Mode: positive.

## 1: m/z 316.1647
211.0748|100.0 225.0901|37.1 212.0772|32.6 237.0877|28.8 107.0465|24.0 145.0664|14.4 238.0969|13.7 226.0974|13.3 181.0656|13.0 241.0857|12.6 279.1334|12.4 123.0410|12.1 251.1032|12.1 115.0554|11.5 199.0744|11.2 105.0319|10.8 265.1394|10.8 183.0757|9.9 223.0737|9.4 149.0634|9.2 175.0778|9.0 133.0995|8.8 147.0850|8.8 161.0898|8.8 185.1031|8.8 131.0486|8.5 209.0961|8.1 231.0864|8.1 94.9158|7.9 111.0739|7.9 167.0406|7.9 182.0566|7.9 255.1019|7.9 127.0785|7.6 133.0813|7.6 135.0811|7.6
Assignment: Small ions: 135.0811 C9H11O+. RT 2.8 min.

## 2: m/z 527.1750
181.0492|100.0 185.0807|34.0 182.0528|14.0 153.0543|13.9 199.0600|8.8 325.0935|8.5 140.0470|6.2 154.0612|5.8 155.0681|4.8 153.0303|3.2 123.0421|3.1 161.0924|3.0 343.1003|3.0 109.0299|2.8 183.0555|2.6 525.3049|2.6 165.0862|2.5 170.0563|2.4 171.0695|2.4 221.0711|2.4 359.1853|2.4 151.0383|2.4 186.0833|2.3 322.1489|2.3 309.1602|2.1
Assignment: [M+H]+ of C24H30O13; a weak lead is COc1cc(C(=O)OCC2OC(Oc3cc(OC)c(OC)c(OC)c3)C(O)C(O)C2O)cc(OC)c1O or something close to it. Likely class: Tannins. RT 3.2 min.
Peak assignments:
153.0543 C8H9O3+
181.0492 C9H9O4+
185.0807 C9H13O4+
199.0600 C9H11O5+
325.0935 C15H17O8+
Ranked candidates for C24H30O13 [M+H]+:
COc1cc(C(=O)OCC2OC(Oc3cc(OC)c(OC)c(OC)c3)C(O)C(O)C2O)cc(OC)c1O 0.12
COc1cc(OC)c(OC2OC(COC(=O)c3cc(OC)c(O)c(OC)c3)C(O)C(O)C2O)c(OC)c1 (in silico) 0.04
other 0.84

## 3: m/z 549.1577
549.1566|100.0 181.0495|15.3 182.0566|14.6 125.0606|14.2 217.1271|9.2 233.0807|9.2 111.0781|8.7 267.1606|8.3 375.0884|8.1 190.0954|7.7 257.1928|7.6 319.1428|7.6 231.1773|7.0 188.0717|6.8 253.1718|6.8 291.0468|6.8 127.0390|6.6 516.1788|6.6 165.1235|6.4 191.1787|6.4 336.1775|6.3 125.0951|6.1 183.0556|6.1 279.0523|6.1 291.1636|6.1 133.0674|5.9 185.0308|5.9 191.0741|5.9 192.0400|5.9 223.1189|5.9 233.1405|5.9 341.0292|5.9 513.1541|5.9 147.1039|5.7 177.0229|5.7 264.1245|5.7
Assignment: Tentative composition C24H30NaO13+. This scan alone may not settle the call. RT 3.3 min.

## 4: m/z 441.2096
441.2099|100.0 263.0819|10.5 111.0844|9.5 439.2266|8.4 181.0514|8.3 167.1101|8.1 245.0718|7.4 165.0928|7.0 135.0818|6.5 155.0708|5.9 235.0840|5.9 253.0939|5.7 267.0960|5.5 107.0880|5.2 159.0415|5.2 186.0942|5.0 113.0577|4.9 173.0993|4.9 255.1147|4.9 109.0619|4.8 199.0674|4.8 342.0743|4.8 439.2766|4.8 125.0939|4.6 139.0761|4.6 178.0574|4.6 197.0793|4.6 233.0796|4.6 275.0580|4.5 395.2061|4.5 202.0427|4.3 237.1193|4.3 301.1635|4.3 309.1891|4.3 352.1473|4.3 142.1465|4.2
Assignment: Ion formula C20H34NaO9+; adduct and structure open. This ion alone may not settle the call. RT 4.1 min.

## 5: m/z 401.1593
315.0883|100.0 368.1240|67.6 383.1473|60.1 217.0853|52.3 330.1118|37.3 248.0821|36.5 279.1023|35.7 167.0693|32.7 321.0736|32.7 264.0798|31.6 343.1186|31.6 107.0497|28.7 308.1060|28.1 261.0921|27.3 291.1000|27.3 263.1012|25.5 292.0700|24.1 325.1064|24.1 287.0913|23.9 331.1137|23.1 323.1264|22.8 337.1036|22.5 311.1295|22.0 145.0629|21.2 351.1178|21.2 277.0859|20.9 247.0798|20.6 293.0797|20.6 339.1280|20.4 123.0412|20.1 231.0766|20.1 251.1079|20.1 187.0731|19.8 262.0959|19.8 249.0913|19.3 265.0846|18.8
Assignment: [M+H-H2O]+ of C22H26O8; a weak lead is syringaresinol, COc1cc(C2OCC3C(c4cc(OC)c(O)c(OC)c4)OCC23)cc(OC)c1O or something close to it. RT 3.6 min.
Peak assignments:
107.0497 C7H7O+
167.0693 C9H11O3+
217.0853 C13H13O3+
247.0798 C10H15O7+
248.0821 C17H12O2+•
249.0913 C17H13O2+
251.1079 C17H15O2+
264.0798 C17H12O3+•
265.0846 C17H13O3+
279.1023 C18H15O3+
287.0913 C16H15O5+
291.1000 C19H15O3+
308.1060 C19H16O4+•
311.1295 C19H19O4+ loss of C3H6O3
315.0883 C17H15O6+ loss of C5H10O
323.1264 C20H19O4+ loss of C2H6O3
325.1064 C19H17O5+ loss of C3H8O2
330.1118 C18H18O6+•
343.1186 C19H19O6+ loss of C3H6O
368.1240 C21H20O6+•
383.1473 C22H23O6+ loss of H2O
Ranked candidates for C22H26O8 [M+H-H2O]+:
syringaresinol, COc1cc(C2OCC3C(c4cc(OC)c(O)c(OC)c4)OCC23)cc(OC)c1O 0.29
other 0.71

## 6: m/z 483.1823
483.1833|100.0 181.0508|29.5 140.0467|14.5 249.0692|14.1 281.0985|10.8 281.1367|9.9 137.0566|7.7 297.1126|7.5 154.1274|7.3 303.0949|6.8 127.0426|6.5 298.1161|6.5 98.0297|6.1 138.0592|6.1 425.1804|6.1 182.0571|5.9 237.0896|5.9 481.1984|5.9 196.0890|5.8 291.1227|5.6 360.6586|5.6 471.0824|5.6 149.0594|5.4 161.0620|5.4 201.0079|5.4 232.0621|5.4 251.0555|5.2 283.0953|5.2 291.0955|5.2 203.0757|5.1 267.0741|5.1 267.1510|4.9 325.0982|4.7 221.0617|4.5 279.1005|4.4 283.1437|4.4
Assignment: Tentative composition C21H32NaO11+. This ion alone may not settle the call. RT 2.6 min.
Peak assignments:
137.0566 C6H10NaO2+
140.0467 C7H8O3+•
149.0594 C9H9O2+
181.0508 C9H9O4+
196.0890 C14H12O+•
251.0555 C12H11O6+
279.1005 C18H15O3+
281.0985 C12H18NaO6+
291.1227 C16H19O5+
297.1126 C18H17O4+
483.1833 precursor

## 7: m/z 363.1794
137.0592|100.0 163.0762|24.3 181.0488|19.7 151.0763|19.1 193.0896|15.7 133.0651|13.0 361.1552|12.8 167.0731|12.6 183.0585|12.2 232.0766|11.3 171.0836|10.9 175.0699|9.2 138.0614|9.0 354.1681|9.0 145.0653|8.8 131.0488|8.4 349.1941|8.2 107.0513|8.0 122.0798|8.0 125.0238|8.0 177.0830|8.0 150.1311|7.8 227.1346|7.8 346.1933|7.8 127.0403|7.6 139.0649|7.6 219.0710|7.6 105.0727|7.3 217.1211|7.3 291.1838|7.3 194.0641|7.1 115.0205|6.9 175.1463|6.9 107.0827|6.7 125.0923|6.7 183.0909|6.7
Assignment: Likely formula C20H26O6 ([M+H]+, ion C20H27O6+). RT 3.0 min.
Peak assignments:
125.0238 C6H5O3+
131.0488 C9H7O+
133.0651 C9H9O+
137.0592 C8H9O2+
145.0653 C10H9O+
151.0763 C9H11O2+
163.0762 C10H11O2+
181.0488 C9H9O4+
217.1211 C14H17O2+
Ranked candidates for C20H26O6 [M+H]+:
Secoisolariciresinol, COc1cc(CC(CO)C(CO)Cc2ccc(O)c(OC)c2)ccc1O 0.21
Tetrahydrodehydrodiconiferyl alcohol, COc1cc(CC(CO)c2cc(CCCO)cc(OC)c2O)ccc1O 0.06
COc1cc(CC(CO)C(CO)Cc2ccc(O)c(CO)c2)ccc1O 0.05
other 0.68

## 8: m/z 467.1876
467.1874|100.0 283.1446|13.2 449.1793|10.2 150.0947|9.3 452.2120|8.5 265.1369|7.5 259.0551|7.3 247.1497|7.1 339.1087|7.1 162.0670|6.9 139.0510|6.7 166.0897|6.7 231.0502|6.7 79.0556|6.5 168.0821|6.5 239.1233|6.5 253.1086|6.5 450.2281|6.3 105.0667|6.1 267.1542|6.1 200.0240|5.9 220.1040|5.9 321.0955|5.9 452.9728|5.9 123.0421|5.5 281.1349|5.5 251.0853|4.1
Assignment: Tentative composition C21H32NaO10+. This scan alone may not settle the call. RT 2.5 min.
Peak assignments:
123.0421 C5H8NaO2+
162.0670 C10H10O2+•
231.0502 C9H11O7+
247.1497 C19H19+
251.0853 C20H11+
253.1086 C13H17O5+
281.1349 C13H22NaO5+
321.0955 C14H18NaO7+
339.1087 C16H19O8+
449.1793 C21H30NaO9+ loss of H2O
467.1874 precursor

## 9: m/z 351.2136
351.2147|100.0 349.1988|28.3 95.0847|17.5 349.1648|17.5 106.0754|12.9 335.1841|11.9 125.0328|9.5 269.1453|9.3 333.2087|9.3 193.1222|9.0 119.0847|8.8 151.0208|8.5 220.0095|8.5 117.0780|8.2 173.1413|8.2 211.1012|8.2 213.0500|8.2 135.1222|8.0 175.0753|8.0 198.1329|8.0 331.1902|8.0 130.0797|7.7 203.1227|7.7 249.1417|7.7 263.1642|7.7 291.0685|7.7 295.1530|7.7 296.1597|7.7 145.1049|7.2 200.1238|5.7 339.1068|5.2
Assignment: Tentative composition C18H32NaO5+. The call may need more than this one scan. RT 3.5 min.

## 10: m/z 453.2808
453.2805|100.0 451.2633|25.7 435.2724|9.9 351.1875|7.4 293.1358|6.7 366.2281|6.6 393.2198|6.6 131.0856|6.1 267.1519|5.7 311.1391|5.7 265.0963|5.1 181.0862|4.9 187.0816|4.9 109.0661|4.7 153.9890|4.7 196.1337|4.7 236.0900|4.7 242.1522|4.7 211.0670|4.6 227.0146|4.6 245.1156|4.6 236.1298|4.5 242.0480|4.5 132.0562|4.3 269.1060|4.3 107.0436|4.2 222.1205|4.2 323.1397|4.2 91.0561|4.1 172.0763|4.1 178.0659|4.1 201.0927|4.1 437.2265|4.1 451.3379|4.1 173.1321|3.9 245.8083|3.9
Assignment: Precursor loses H2O to 435.2724. Small ions: 173.1321 C13H17+, 131.0856 C10H11+. RT 3.4 min.

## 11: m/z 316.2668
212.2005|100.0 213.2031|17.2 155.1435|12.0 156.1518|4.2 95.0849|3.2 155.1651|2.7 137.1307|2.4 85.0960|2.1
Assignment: Candidate ion formulas, none certain: C18H38NOS+ (52% of fragment height). Small ions: 155.1435 C10H19O+. RT 4.1 min.

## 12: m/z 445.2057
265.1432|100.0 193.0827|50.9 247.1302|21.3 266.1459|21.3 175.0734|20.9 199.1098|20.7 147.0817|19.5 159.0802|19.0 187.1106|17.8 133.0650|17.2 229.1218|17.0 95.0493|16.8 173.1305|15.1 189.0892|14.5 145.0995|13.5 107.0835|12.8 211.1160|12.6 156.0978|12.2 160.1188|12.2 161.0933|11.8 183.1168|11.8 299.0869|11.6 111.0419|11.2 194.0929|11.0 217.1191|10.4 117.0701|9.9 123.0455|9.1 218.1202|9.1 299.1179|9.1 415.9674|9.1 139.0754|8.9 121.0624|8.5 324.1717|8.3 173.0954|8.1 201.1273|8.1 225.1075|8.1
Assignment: Ion formula C21H33O10+; adduct and structure open. This scan alone may not settle the call. RT 2.5 min.

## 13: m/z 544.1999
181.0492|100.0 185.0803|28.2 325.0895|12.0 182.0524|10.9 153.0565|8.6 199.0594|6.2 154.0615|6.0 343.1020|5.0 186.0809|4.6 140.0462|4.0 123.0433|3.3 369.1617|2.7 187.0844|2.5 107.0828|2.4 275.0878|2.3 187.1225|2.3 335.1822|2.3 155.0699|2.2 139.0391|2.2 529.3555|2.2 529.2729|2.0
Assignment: [M+NH4]+ of C24H30O13; a weak lead is COc1cc(C(=O)OCC2OC(Oc3cc(OC)c(OC)c(OC)c3)C(O)C(O)C2O)cc(OC)c1O or something close to it. Likely class: Tannins. RT 3.3 min.
Peak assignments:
181.0492 C9H9O4+
185.0803 C9H13O4+
199.0594 C9H11O5+
343.1020 C15H19O9+
Ranked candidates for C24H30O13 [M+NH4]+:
COc1cc(C(=O)OCC2OC(Oc3cc(OC)c(OC)c(OC)c3)C(O)C(O)C2O)cc(OC)c1O 0.38
other 0.62

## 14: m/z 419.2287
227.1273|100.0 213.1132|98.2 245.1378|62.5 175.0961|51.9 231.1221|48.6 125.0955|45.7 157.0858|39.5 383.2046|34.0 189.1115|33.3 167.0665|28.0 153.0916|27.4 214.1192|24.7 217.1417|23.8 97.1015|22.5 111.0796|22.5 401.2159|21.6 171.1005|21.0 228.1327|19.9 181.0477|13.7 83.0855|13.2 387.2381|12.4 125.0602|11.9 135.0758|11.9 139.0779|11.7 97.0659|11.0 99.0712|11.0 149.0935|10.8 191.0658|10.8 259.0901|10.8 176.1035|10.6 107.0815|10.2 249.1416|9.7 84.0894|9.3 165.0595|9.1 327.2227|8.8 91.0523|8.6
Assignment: Tentative composition C20H35O9+. RT 4.1 min.
Peak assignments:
83.0855 C6H11+
97.1015 C7H13+
111.0796 C7H11O+
125.0602 C7H9O2+
125.0955 C8H13O+
153.0916 C9H13O2+
157.0858 C8H13O3+
175.0961 C8H15O4+
189.1115 C9H17O4+
213.1132 C11H17O4+
227.1273 C12H19O4+
231.1221 C11H19O5+
245.1378 C12H21O5+
383.2046 C20H31O7+ loss of 2 H2O
401.2159 C20H33O8+ loss of H2O

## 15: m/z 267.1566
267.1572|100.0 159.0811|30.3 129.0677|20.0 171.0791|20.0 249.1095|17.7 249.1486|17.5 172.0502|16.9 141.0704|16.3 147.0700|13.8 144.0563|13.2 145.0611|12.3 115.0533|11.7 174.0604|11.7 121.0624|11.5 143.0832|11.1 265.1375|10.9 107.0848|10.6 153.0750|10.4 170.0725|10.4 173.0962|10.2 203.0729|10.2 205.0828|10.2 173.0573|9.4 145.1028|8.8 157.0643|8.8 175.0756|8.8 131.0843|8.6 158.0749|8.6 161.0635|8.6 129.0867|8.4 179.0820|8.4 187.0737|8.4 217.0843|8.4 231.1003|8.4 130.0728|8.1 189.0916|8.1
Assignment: Tentative composition C13H24NaO4+. RT 2.9 min.

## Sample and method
Sample origin: Homo sapiens
Acquired on: maXis
Run details: material: hand skin swab; time: clinic visit; side: Right; treatment: immunosuppressant therapy after organ transplant; method: reverse phase C18, ESI positive, maXis Impact HD; clinical group: transplant recipients, chronic illness; extract: methanol 100%
Project: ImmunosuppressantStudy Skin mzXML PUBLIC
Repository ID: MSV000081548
